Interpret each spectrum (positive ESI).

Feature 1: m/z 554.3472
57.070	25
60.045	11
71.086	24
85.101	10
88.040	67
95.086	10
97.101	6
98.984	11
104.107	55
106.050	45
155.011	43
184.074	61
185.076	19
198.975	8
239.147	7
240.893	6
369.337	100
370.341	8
Tentatively the lipid LPS 20:0 (C26H52NO9P, [M+H]+). Estimated probability 0.64. Eluted at 462 s.
Peak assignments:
- 57.070 = C4H9+
- 60.045 = C2H6NO+
- 71.086 = C5H11+
- 85.101 = C6H13+
- 88.040 = C3H6NO2+
- 95.086 = C7H11+
- 97.101 = C7H13+
- 98.984 = H4O4P+
- 104.107 = C5H14NO+
- 106.050 = C3H8NO3+
- 155.011 = C3H8O5P+
- 184.074 = C5H15NO4P+
- 369.337 = C23H45O3+

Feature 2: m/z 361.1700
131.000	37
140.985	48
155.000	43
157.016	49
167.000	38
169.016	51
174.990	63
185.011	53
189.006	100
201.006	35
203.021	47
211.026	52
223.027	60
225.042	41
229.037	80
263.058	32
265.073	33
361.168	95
Likely nickel adduct ion: NiC17H35O2S+. Estimated probability 0.69. Eluted at 468 s.

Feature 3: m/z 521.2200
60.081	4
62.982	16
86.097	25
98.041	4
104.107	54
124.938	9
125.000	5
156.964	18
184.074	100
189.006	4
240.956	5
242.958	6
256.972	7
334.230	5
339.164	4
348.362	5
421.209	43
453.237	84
Small ions: 104.107 C5H14NO+, 86.097 C5H12N+. Eluted at 471 s.

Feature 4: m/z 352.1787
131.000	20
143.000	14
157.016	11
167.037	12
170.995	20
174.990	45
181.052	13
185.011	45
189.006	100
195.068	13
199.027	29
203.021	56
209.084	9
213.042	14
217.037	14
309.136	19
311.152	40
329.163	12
Likely metal adduct ion. Estimated probability 0.76. Eluted at 460 s.

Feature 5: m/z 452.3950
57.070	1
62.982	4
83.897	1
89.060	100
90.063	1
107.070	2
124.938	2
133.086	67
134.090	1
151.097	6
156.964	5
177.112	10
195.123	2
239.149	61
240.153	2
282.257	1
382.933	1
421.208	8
[M+NH4]+ of C24H50O6; probably CCCCCCCCCCCCCCOCCOCCOCCOCCOCCO or a near isomer. Likely class: Organooxygen compounds. Estimated probability 0.74. Eluted at 466 s.
Peak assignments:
- 151.097 = C6H15O4+
- 239.149 = C10H23O6+
Candidates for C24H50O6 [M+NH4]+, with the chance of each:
- CCCCCCCCCCCCCCOCCOCCOCCOCCOCCO (74%)
- none of these (26%)

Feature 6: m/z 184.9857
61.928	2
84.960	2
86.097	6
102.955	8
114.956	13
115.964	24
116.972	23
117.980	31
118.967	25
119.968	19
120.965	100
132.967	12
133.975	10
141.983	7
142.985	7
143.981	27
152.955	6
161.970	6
Likely inorganic or metal-containing ion. Estimated probability 0.80. Eluted at 464 s.

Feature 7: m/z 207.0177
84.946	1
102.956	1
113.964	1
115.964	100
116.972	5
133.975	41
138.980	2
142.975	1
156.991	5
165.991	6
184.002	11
Likely inorganic or metal-containing ion. This scan alone may not settle the call. Estimated probability 0.78. Eluted at 463 s.

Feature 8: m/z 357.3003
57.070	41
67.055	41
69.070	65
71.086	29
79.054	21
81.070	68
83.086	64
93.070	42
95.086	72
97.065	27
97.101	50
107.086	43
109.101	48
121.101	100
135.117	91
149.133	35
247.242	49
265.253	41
Tentatively the lipid MG 18:1 (C21H40O4, [M+H]+). Estimated probability 0.51. Eluted at 467 s.
Peak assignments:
- 57.070 = C4H9+
- 67.055 = C5H7+
- 69.070 = C5H9+
- 71.086 = C5H11+
- 79.054 = C6H7+
- 81.070 = C6H9+
- 83.086 = C6H11+
- 93.070 = C7H9+
- 95.086 = C7H11+
- 97.065 = C6H9O+
- 97.101 = C7H13+
- 107.086 = C8H11+
- 109.101 = C8H13+
- 121.101 = C9H13+
- 135.117 = C10H15+
- 149.133 = C11H17+
- 247.242 = C18H31+
- 265.253 = C18H33O+

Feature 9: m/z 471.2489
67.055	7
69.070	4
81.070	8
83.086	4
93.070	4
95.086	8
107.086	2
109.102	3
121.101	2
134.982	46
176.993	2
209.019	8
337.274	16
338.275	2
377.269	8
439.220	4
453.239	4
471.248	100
Tentatively CCCCCC=CCC=CCCCCCCCC(=O)OCC(O)COP(=O)(O)OC or a related isomer (C22H41O7P, [M+Na]+). Likely class: Glycerophospholipids. Estimated probability 0.56. Eluted at 471 s.
Peak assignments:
- 67.055 = C5H7+
- 69.070 = C5H9+
- 81.070 = C6H9+
- 83.086 = C6H11+
- 93.070 = C7H9+
- 95.086 = C7H11+
- 107.086 = C8H11+
- 109.102 = C8H13+
- 134.982 = CH5NaO4P+
- 209.019 = C4H11NaO6P+
- 337.274 = C21H37O3+
- 453.239 = C22H39NaO6P+
- 471.248 = C22H41NaO7P+ (precursor)
Candidates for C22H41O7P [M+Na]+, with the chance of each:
- CCCCCC=CCC=CCCCCCCCC(=O)OCC(O)COP(=O)(O)OC (56%)
- CCCCCC=CCC=CCCCCCCCC(=O)OC(CO)COP(=O)(O)OC (in silico) (4%)
- none of these (40%)

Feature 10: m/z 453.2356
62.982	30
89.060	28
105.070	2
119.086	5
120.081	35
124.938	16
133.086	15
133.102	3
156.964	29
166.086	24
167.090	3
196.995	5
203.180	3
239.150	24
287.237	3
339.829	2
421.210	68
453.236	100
Precursor loses CH4O to 421.210. Small ions: 133.086 C6H13O3+, 120.081 C8H10N+, 119.086 C9H11+, 89.060 C4H9O2+. Eluted at 468 s.

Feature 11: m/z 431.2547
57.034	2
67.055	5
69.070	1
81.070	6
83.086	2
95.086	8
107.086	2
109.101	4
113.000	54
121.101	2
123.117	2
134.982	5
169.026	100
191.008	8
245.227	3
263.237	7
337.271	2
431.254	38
Best ion formula, uncertain: C20H41NaO6P+. This scan alone may not settle the call. Estimated probability 0.64. Eluted at 467 s.
Peak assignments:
- 67.055 = C5H7+
- 81.070 = C6H9+
- 95.086 = C7H11+
- 109.101 = C8H13+
- 134.982 = CH5NaO4P+
- 191.008 = C4H9NaO5P+
- 263.237 = C18H31O+
- 431.254 = C20H41NaO6P+ (precursor)

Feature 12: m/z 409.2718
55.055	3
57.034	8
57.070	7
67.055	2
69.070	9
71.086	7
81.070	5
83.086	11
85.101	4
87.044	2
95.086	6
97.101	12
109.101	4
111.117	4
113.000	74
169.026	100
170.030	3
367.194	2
C20H42O6P+; most likely C20H41O6P as [M+H]+. No structure assigned. Estimated probability 0.90. Eluted at 463 s.
Peak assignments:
- 57.034 = C3H5O+
- 57.070 = C4H9+
- 69.070 = C5H9+
- 71.086 = C5H11+
- 81.070 = C6H9+
- 83.086 = C6H11+
- 95.086 = C7H11+
- 97.101 = C7H13+
- 113.000 = CH6O4P+
- 169.026 = C4H10O5P+
Candidates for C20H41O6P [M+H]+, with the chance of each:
- CCCCCCCCCCCCCCCC1OCC(COP(=O)(O)OC)O1 (in silico) (19%)
- none of these (81%)

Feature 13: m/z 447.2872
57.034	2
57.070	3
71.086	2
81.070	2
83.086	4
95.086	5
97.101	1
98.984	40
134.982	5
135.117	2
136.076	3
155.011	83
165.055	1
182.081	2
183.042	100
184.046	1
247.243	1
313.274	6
Tentative formulas, best first: C23H44O6P+, score 0.66. If right, neutral C23H43O6P, [M+H]+. Assuming C23H44O6P+: peaks explained: 313.274 C19H37O3+, 183.042 C5H12O5P+, 155.011 C3H8O5P+, 98.984 H4O4P+, 95.086 C7H11+. Eluted at 465 s.

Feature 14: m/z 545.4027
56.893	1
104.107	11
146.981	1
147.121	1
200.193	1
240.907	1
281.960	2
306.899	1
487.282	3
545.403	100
The ion is C28H58NaO8+. Another ion of the same compound would help confirm this. Eluted at 464 s.

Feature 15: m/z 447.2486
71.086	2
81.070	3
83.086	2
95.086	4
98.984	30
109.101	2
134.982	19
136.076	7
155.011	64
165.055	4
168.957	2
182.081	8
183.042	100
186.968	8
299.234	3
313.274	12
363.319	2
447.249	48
Tentatively CCCCCCCCCCCCCCCC(=O)OCC(O)COP(=O)(O)OC or a related isomer (C20H41O7P, [M+Na]+). Likely class: Glycerophospholipids. This scan alone may not settle the call. Estimated probability 0.51. Eluted at 462 s.
Peak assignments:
- 95.086 = C7H11+
- 134.982 = CH5NaO4P+
- 313.274 = C19H37O3+
- 447.249 = C20H41NaO7P+ (precursor)
Candidates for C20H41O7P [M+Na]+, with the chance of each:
- CCCCCCCCCCCCCCCC(=O)OCC(O)COP(=O)(O)OC (51%)
- CCCCCCCCCCCCCCCC(=O)OC(CO)COP(=O)(O)OC (in silico) (4%)
- none of these (45%)

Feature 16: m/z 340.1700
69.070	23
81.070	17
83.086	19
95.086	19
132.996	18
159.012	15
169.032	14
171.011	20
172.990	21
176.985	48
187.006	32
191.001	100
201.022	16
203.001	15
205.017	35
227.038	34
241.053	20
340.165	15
Small ions: 95.086 C7H11+, 83.086 C6H11+, 81.070 C6H9+, 69.070 C5H9+. Eluted at 473 s.

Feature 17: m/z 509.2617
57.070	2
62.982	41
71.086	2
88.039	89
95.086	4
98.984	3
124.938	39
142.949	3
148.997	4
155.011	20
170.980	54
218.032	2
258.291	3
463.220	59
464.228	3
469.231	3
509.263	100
Precursor loses C2H6O to 463.220. Small ions: 88.039 C3H6NO2+. Eluted at 470 s.

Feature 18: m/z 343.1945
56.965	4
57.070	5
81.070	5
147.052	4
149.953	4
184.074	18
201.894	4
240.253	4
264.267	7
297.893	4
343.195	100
Small ions: 81.070 C6H9+, 57.070 C4H9+. Eluted at 469 s.

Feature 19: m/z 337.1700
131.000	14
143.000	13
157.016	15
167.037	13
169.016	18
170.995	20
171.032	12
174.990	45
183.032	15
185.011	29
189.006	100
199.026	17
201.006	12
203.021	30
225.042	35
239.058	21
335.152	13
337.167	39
Likely nickel adduct ion: NiC15H35O2S+. Estimated probability 0.66. Eluted at 472 s.

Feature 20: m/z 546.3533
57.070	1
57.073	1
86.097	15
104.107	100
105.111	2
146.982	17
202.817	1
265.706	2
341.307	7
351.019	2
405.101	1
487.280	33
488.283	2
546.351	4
C26H54NNaO7P+; most likely C26H54NO7P as [M+Na]+. No structure assigned. Estimated probability 0.98. Eluted at 470 s.
Peak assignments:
- 86.097 = C5H12N+
- 104.107 = C5H14NO+
- 146.982 = C2H5NaO4P+
- 341.307 = C21H41O3+
- 487.280 = C23H45NaO7P+
- 546.351 = C26H54NNaO7P+ (precursor)

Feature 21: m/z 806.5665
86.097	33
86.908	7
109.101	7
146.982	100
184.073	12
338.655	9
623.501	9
Best ion formula, uncertain: C44H82NNaO8P+. Likely class: Glycerophospholipids. Estimated probability 0.60. Eluted at 471 s.
Peak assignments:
- 86.097 = C5H12N+
- 109.101 = C8H13+
- 146.982 = C2H5NaO4P+

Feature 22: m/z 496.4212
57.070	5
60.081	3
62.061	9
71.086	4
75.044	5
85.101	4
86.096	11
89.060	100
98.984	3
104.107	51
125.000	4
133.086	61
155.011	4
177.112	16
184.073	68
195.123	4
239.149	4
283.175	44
Small ions: 133.086 C6H13O3+, 104.107 C5H14NO+, 89.060 C4H9O2+, 86.096 C5H12N+, 75.044 C3H7O2+, 62.061 C2H8NO+. Eluted at 465 s.

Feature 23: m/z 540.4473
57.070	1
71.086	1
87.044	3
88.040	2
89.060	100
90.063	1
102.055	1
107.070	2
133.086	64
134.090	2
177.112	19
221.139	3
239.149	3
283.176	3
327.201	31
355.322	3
Tentatively CCCCCCCCCCCCCCOCCOCCOCCOCCOCCOCCOCCO or a related isomer (C28H58O8, [M+NH4]+). Likely class: Organooxygen compounds. Estimated probability 0.61. Eluted at 464 s.
Peak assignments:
- 327.201 = C14H31O8+
Candidates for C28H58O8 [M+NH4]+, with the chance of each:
- CCCCCCCCCCCCCCOCCOCCOCCOCCOCCOCCOCCO (61%)
- none of these (39%)

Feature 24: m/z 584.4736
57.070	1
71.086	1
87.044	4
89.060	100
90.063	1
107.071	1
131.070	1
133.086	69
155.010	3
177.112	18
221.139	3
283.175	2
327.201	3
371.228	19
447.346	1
Tentatively CCCCCCCCCCCCCCOCCOCCOCCOCCOCCOCCOCCOCCO or a related isomer (C30H62O9, [M+NH4]+). Estimated probability 0.60. Eluted at 462 s.
Peak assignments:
- 89.060 = C4H9O2+
- 133.086 = C6H13O3+
- 177.112 = C8H17O4+
- 371.228 = C16H35O9+
Candidates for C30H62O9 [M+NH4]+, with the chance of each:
- CCCCCCCCCCCCCCOCCOCCOCCOCCOCCOCCOCCOCCO (60%)
- none of these (40%)

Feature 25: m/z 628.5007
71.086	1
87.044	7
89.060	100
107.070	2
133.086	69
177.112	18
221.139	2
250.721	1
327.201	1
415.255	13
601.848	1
Tentatively CCCCCCCCCCCCCCOCCOCCOCCOCCOCCOCCOCCOCCOCCO or a related isomer (C32H66O10, [M+NH4]+). Estimated probability 0.66. Eluted at 460 s.
Peak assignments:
- 87.044 = C4H7O2+
- 89.060 = C4H9O2+
- 133.086 = C6H13O3+
- 177.112 = C8H17O4+
- 415.255 = C18H39O10+
Candidates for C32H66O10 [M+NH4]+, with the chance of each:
- CCCCCCCCCCCCCCOCCOCCOCCOCCOCCOCCOCCOCCOCCO (66%)
- none of these (34%)

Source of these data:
Source: Mus musculus
MS platform: Q Exactive
Study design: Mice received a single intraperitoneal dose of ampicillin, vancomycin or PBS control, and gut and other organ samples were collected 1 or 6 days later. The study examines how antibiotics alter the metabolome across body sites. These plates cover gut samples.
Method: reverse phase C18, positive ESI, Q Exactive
Extract: methanol-water (1:1)
Title: ABX 3D Mouse Plates 1-16
Keywords: 3DMouse
